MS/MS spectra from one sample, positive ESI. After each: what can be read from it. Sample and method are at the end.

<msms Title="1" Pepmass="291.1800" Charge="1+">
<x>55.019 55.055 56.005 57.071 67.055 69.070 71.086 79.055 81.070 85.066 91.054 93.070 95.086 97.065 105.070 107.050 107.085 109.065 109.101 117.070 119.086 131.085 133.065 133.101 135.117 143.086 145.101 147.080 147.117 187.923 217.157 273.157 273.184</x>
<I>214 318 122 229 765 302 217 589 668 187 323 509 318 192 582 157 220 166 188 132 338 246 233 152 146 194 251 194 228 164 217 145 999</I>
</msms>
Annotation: C14H27O6+; most likely C14H26O6 as [M+H]+. No structure assigned. A better scan would help confirm this. Estimated probability 0.89. Retention time: 4.8 min.
Structure candidates for C14H26O6 [M+H]+, most likely first: 6-[2-(2-butoxyethoxy)ethoxy]-6-oxohexanoic acid, CCCCOCCOCCOC(=O)CCCCC(=O)O, p=0.38; other, p=0.62
Peak assignments: 147.117 = C11H15+; 147.080 = C10H11O+; 145.101 = C11H13+; 143.086 = C11H11+; 135.117 = C10H15+; 133.101 = C10H13+; 133.065 = C9H9O+; 131.085 = C10H11+; 119.086 = C9H11+; 117.070 = C9H9+; 109.101 = C8H13+; 109.065 = C7H9O+; 107.085 = C8H11+; 107.050 = C7H7O+; 105.070 = C8H9+; 97.065 = C6H9O+; 95.086 = C7H11+; 93.070 = C7H9+; 91.054 = C7H7+; 85.066 = C5H9O+; 81.070 = C6H9+; 79.055 = C6H7+; 71.086 = C5H11+; 69.070 = C5H9+; 67.055 = C5H7+; 57.071 = C4H9+; 55.055 = C4H7+; 55.019 = C3H3O+

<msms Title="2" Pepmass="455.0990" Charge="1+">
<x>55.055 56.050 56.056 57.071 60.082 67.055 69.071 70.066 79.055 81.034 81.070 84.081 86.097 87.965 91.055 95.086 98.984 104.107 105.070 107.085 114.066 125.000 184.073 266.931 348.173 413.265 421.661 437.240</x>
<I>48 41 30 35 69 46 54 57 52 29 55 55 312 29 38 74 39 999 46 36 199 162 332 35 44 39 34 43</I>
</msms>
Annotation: Low-mass fragments fit 104.107 C5H14NO+, 95.086 C7H11+, 86.097 C5H12N+, 84.081 C5H10N+, 81.070 C6H9+, 79.055 C6H7+, 70.066 C4H8N+, 69.071 C5H9+, 60.082 C3H10N+. Commonly read as 104.107 (choline), though other structures fit. Retention time: 4.8 min.

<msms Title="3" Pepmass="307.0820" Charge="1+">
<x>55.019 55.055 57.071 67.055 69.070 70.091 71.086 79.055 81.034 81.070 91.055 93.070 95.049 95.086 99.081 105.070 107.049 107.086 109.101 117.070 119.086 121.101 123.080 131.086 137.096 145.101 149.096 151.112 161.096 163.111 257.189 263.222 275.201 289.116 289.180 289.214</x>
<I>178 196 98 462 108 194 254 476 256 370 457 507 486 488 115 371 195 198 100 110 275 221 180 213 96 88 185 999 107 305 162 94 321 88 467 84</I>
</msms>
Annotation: Low-mass fragments fit 119.086 C9H11+, 107.086 C8H11+, 105.070 C8H9+, 95.086 C7H11+, 93.070 C7H9+, 91.055 C7H7+, 81.070 C6H9+, 79.055 C6H7+, 71.086 C5H11+, 69.070 C5H9+, 67.055 C5H7+, 57.071 C4H9+, 55.055 C4H7+, 55.019 C3H3O+. Commonly read as 91.055 (benzyl or tropylium), though other structures fit. Formula candidates: C15H15O7+ (score 0.43, explains 90%). Retention time: 4.8 min.

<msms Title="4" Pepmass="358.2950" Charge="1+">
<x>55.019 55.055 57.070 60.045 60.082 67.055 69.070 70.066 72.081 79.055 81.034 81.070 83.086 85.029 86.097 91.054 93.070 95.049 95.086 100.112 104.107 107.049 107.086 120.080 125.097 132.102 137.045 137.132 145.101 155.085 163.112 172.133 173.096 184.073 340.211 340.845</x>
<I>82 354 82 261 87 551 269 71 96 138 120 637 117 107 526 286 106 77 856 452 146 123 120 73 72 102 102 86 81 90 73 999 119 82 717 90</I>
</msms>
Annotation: Ion formula C20H40NO4+; adduct and structure open. A better scan would help confirm this. Estimated probability 0.92. Retention time: 4.8 min.
Peak assignments: 173.096 = C12H13O+; 172.133 = C9H18NO2+; 163.112 = C11H15O+; 155.085 = C12H11+; 145.101 = C11H13+; 137.132 = C10H17+; 132.102 = C6H14NO2+; 125.097 = C8H13O+; 120.080 = C8H10N+; 107.086 = C8H11+; 107.049 = C7H7O+; 104.107 = C5H14NO+; 100.112 = C6H14N+; 95.086 = C7H11+; 95.049 = C6H7O+; 93.070 = C7H9+; 91.054 = C7H7+; 86.097 = C5H12N+; 85.029 = C4H5O2+; 83.086 = C6H11+; 81.070 = C6H9+; 81.034 = C5H5O+; 79.055 = C6H7+; 72.081 = C4H10N+; 70.066 = C4H8N+; 69.070 = C5H9+; 67.055 = C5H7+; 60.082 = C3H10N+; 60.045 = C2H6NO+; 57.070 = C4H9+; 55.055 = C4H7+; 55.019 = C3H3O+

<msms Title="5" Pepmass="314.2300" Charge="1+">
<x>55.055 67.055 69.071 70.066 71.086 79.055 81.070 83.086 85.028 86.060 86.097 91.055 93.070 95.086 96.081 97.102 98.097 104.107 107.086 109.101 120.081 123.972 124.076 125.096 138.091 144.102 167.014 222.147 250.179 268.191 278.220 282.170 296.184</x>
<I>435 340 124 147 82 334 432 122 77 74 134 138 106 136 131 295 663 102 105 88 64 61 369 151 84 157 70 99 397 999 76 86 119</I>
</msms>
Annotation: Best ion formula, uncertain: C17H32NO4+. Estimated probability 0.63. Retention time: 4.8 min.
Peak assignments: 268.191 = C15H26NO3+; 250.179 = C15H24NO2+; 144.102 = C7H14NO2+; 138.091 = C8H12NO+; 125.096 = C8H13O+; 124.076 = C7H10NO+; 120.081 = C8H10N+; 109.101 = C8H13+; 107.086 = C8H11+; 104.107 = C5H14NO+; 98.097 = C6H12N+; 97.102 = C7H13+; 96.081 = C6H10N+; 95.086 = C7H11+; 93.070 = C7H9+; 91.055 = C7H7+; 86.097 = C5H12N+; 86.060 = C4H8NO+; 85.028 = C4H5O2+; 83.086 = C6H11+; 81.070 = C6H9+; 79.055 = C6H7+; 71.086 = C5H11+; 70.066 = C4H8N+; 69.071 = C5H9+; 67.055 = C5H7+; 55.055 = C4H7+

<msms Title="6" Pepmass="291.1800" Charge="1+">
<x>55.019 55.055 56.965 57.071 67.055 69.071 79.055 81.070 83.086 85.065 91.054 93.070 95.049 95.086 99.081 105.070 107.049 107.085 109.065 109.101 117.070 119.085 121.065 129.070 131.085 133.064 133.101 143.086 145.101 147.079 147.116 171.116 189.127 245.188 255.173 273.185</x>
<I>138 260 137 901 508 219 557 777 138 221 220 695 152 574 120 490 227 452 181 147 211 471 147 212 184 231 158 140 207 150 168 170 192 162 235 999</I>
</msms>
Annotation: Best ion formula, uncertain: C14H27O6+. Estimated probability 0.58. Retention time: 4.8 min.
Peak assignments: 189.127 = C13H17O+; 171.116 = C13H15+; 147.116 = C11H15+; 145.101 = C11H13+; 143.086 = C11H11+; 133.101 = C10H13+; 133.064 = C9H9O+; 131.085 = C10H11+; 129.070 = C10H9+; 121.065 = C8H9O+; 119.085 = C9H11+; 117.070 = C9H9+; 109.101 = C8H13+; 109.065 = C7H9O+; 107.085 = C8H11+; 107.049 = C7H7O+; 105.070 = C8H9+; 99.081 = C6H11O+; 95.086 = C7H11+; 95.049 = C6H7O+; 93.070 = C7H9+; 91.054 = C7H7+; 85.065 = C5H9O+; 83.086 = C6H11+; 81.070 = C6H9+; 79.055 = C6H7+; 69.071 = C5H9+; 67.055 = C5H7+; 57.071 = C4H9+; 55.055 = C4H7+; 55.019 = C3H3O+

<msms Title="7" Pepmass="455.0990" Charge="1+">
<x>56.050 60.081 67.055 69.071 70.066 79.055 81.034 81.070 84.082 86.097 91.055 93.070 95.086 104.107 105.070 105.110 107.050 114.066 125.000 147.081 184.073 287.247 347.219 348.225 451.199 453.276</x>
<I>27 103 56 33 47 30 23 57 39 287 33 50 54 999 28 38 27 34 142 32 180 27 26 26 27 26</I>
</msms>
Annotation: Low-mass fragments fit 104.107 C5H14NO+, 95.086 C7H11+, 93.070 C7H9+, 86.097 C5H12N+, 81.070 C6H9+, 67.055 C5H7+, 60.081 C3H10N+. Commonly read as 104.107 (choline), though other structures fit. Retention time: 4.8 min.

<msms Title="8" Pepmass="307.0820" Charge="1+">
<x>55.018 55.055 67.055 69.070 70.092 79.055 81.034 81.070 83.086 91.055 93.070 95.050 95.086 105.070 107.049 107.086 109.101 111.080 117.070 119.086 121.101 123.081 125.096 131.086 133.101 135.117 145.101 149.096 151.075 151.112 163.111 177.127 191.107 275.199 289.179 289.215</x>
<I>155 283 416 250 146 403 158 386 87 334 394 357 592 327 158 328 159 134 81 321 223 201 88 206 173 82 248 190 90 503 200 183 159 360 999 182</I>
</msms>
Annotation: Low-mass fragments fit 145.101 C11H13+, 117.070 C9H9+, 109.101 C8H13+, 107.086 C8H11+, 105.070 C8H9+, 95.086 C7H11+, 93.070 C7H9+, 91.055 C7H7+, 83.086 C6H11+, 81.070 C6H9+, 79.055 C6H7+, 69.070 C5H9+, 67.055 C5H7+, 55.055 C4H7+, 55.018 C3H3O+. Commonly read as 91.055 (benzyl or tropylium), though other structures fit. Retention time: 4.8 min.

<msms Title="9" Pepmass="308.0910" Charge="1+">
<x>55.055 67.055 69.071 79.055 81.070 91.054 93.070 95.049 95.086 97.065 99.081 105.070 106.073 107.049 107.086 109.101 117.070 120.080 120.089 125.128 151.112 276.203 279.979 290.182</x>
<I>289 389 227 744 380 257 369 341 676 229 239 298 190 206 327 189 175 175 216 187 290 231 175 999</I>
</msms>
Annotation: Low-mass fragments fit 105.070 C8H9+, 95.086 C7H11+, 93.070 C7H9+, 91.054 C7H7+, 81.070 C6H9+, 79.055 C6H7+, 69.071 C5H9+, 67.055 C5H7+, 55.055 C4H7+. Commonly read as 91.054 (benzyl or tropylium), though other structures fit. Retention time: 4.8 min.

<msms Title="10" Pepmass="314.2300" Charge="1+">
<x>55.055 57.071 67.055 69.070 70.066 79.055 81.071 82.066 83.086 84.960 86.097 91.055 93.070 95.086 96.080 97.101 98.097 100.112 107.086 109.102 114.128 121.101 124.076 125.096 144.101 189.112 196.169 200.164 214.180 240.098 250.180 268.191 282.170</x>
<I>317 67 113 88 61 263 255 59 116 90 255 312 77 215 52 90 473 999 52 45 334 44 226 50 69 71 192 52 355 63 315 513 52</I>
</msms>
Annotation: Ion formula C17H32NO4+; adduct and structure open. Likely class: Fatty Acyls. A better scan would help confirm this. Estimated probability 0.90. Retention time: 4.8 min.
Peak assignments: 268.191 = C15H26NO3+; 250.180 = C15H24NO2+; 214.180 = C12H24NO2+; 200.164 = C11H22NO2+; 196.169 = C12H22NO+; 189.112 = C9H17O4+; 144.101 = C7H14NO2+; 125.096 = C8H13O+; 124.076 = C7H10NO+; 121.101 = C9H13+; 114.128 = C7H16N+; 109.102 = C8H13+; 107.086 = C8H11+; 100.112 = C6H14N+; 98.097 = C6H12N+; 97.101 = C7H13+; 96.080 = C6H10N+; 95.086 = C7H11+; 93.070 = C7H9+; 91.055 = C7H7+; 86.097 = C5H12N+; 83.086 = C6H11+; 82.066 = C5H8N+; 81.071 = C6H9+; 79.055 = C6H7+; 70.066 = C4H8N+; 69.070 = C5H9+; 67.055 = C5H7+; 57.071 = C4H9+; 55.055 = C4H7+

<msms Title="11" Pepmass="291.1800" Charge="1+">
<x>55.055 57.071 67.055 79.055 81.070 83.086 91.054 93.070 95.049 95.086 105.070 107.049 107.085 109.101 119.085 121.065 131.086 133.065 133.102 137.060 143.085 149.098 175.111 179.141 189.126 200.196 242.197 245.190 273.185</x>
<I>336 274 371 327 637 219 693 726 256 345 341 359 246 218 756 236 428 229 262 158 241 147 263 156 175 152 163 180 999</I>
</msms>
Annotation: Best ion formula, uncertain: C14H27O6+. Estimated probability 0.58. Retention time: 4.8 min.
Peak assignments: 175.111 = C12H15O+; 149.098 = C10H13O+; 143.085 = C11H11+; 137.060 = C8H9O2+; 133.102 = C10H13+; 133.065 = C9H9O+; 131.086 = C10H11+; 121.065 = C8H9O+; 119.085 = C9H11+; 109.101 = C8H13+; 107.085 = C8H11+; 107.049 = C7H7O+; 105.070 = C8H9+; 95.086 = C7H11+; 95.049 = C6H7O+; 93.070 = C7H9+; 91.054 = C7H7+; 83.086 = C6H11+; 81.070 = C6H9+; 79.055 = C6H7+; 67.055 = C5H7+; 57.071 = C4H9+; 55.055 = C4H7+

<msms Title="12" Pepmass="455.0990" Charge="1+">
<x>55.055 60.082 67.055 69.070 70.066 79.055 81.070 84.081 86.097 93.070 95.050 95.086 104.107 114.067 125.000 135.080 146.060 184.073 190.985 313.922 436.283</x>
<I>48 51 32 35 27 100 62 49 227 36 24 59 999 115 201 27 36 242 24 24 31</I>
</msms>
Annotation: Low-mass fragments fit 104.107 C5H14NO+, 95.086 C7H11+, 86.097 C5H12N+, 81.070 C6H9+, 79.055 C6H7+, 60.082 C3H10N+. Commonly read as 104.107 (choline), though other structures fit. Retention time: 4.8 min.

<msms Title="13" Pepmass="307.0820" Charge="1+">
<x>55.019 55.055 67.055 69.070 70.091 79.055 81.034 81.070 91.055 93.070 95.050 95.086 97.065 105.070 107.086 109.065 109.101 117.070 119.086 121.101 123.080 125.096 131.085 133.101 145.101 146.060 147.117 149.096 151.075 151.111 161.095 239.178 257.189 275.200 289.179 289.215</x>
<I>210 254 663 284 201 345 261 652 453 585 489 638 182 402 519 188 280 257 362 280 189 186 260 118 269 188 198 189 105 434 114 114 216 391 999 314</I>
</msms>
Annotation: Low-mass fragments fit 119.086 C9H11+, 109.101 C8H13+, 107.086 C8H11+, 105.070 C8H9+, 95.086 C7H11+, 93.070 C7H9+, 91.055 C7H7+, 81.070 C6H9+, 79.055 C6H7+, 69.070 C5H9+, 67.055 C5H7+, 55.055 C4H7+, 55.019 C3H3O+. Commonly read as 91.055 (benzyl or tropylium), though other structures fit. Retention time: 4.8 min.

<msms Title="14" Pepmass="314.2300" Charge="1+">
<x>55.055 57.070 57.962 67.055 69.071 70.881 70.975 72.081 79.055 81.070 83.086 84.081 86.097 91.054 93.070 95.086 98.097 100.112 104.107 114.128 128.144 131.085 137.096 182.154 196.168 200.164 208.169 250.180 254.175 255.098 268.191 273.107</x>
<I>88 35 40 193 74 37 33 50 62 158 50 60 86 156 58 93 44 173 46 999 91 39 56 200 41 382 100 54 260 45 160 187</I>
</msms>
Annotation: Low-mass fragments fit 128.144 C8H18N+, 114.128 C7H16N+, 100.112 C6H14N+, 95.086 C7H11+, 93.070 C7H9+, 91.054 C7H7+, 86.097 C5H12N+, 84.081 C5H10N+, 83.086 C6H11+, 81.070 C6H9+, 79.055 C6H7+, 72.081 C4H10N+, 69.071 C5H9+, 67.055 C5H7+, 55.055 C4H7+. Commonly read as 91.054 (benzyl or tropylium), though other structures fit. Formula candidates: C17H32NO4+ (score 0.25, explains 94%). Retention time: 4.9 min.

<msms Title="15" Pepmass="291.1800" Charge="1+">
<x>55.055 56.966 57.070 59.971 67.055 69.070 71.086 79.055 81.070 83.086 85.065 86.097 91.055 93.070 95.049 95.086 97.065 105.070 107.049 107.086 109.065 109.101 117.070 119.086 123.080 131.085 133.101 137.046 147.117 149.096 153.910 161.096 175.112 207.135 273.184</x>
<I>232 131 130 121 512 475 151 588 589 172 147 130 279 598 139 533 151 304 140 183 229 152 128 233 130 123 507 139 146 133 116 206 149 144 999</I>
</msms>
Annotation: Low-mass fragments fit 119.086 C9H11+, 117.070 C9H9+, 109.101 C8H13+, 107.086 C8H11+, 105.070 C8H9+, 95.086 C7H11+, 93.070 C7H9+, 91.055 C7H7+, 86.097 C5H12N+, 83.086 C6H11+, 81.070 C6H9+, 79.055 C6H7+, 71.086 C5H11+, 69.070 C5H9+, 67.055 C5H7+, 57.070 C4H9+, 55.055 C4H7+. Commonly read as 91.055 (benzyl or tropylium), though other structures fit. Retention time: 4.9 min.

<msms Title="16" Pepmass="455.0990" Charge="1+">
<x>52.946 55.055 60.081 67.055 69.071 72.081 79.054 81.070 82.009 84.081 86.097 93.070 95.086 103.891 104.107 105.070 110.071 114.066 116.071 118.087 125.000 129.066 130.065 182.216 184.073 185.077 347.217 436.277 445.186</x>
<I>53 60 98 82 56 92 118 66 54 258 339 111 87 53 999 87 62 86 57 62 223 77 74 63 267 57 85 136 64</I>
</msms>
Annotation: Low-mass fragments fit 118.087 C5H12NO2+, 116.071 C5H10NO2+, 105.070 C8H9+, 104.107 C5H14NO+, 95.086 C7H11+, 93.070 C7H9+, 86.097 C5H12N+, 84.081 C5H10N+, 81.070 C6H9+, 79.054 C6H7+, 72.081 C4H10N+, 69.071 C5H9+, 67.055 C5H7+, 60.081 C3H10N+, 55.055 C4H7+. Commonly read as 104.107 (choline), 84.081 (lysine or pipecolate immonium), though other structures fit. Retention time: 4.9 min.

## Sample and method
Sample origin: Papio
Acquired on: Q Exactive
Preparation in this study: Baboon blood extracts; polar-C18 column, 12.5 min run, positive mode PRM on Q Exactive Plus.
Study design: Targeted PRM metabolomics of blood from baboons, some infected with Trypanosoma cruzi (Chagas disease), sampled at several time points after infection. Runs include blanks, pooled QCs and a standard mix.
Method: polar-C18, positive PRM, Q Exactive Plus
Material: blood
Study: Massive UTEP BB Pos PRM 04192019
